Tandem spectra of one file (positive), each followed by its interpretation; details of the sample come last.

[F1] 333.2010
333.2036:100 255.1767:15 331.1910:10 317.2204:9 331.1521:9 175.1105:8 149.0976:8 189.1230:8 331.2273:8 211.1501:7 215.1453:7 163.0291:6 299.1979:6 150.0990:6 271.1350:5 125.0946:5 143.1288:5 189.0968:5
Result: Tentative composition C18H30NaO4+. This ion alone may not settle the call. Eluted at 3.6 min.

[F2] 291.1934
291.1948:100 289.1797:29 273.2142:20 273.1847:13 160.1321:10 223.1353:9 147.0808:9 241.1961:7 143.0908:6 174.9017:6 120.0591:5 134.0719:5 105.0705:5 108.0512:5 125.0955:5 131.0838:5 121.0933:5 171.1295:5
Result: Tentative composition C18H27O3+. A better scan would help confirm this. Eluted at 4.2 min.

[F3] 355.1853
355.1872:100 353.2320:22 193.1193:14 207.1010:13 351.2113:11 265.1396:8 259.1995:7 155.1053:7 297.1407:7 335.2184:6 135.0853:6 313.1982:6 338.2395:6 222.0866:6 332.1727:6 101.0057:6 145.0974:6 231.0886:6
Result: Tentative composition C20H28NaO4+. A better scan would help confirm this. Eluted at 3.6 min.

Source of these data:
Sample origin: Cyanobacteria
MS platform: maXis
Preparation in this study: Cyanobacterial extracts fractionated in 96-well plates, analyzed by LC-ESI-qToF MS/MS on a maXis instrument.
Method: LC-ESI-qToF MS/MS, maXis
Project: Cyanobacteria
